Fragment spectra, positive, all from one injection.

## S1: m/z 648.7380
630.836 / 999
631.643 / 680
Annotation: Tentative composition C45H94N+. A better scan would help confirm this. RT = 76.7 min

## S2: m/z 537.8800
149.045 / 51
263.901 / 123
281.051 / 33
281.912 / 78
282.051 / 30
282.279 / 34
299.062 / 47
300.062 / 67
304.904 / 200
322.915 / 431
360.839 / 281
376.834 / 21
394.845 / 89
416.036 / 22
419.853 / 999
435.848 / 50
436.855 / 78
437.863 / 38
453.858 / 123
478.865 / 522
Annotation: Likely inorganic or metal-containing ion. Confidence 0.80. RT = 76.7 min

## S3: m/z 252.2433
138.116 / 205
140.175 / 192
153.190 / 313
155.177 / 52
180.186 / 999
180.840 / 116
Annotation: C15H30N3+; most likely C15H29N3 as [M+H]+. No structure assigned. A better scan would help confirm this. Confidence 0.91. RT = 76.8 min

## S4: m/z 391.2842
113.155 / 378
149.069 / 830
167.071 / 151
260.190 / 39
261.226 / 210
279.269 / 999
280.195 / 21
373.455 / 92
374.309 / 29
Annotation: Tentative composition C24H39O4+. A better scan would help confirm this. Much of the strong signal is not assigned to this ion. RT = 76.8 min

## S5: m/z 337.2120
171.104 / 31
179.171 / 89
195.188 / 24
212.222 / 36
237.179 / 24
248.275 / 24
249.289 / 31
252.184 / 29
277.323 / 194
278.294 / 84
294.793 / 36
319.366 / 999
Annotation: Tentative composition C18H29N2O4+. Much of the strong signal is not assigned to this ion. RT = 76.8 min

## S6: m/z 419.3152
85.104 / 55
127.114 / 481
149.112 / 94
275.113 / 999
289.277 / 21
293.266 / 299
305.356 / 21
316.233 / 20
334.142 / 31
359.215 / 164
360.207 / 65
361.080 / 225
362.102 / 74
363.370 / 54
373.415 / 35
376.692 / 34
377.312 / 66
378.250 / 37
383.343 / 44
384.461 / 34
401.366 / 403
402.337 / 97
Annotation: Tentative composition C26H43O4+. A better scan would help confirm this. Much of the strong signal is not assigned to this ion. RT = 76.9 min

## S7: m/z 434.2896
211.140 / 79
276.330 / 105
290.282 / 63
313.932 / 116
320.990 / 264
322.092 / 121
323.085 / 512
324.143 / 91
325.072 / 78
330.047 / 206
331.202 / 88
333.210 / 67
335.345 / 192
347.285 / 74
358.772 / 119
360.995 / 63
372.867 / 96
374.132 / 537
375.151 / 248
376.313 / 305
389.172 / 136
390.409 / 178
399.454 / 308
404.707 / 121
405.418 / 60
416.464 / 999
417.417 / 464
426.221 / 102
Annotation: Tentative composition C25H40NO5+. Much of the strong signal is not assigned to this ion. RT = 76.9 min

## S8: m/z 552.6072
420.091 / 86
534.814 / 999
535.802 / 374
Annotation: Tentative composition C37H78NO+. RT = 76.9 min

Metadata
Organism or sample type: Homo sapiens
Instrument: LTQ Orbitrap Velos
Sample: treatment: mock infection; time: 24 h; method: lipidomics LC-MS/MS positive mode, HSS T3 column, LTQ Orbitrap Velos; material: primary human airway epithelial cells
Dataset: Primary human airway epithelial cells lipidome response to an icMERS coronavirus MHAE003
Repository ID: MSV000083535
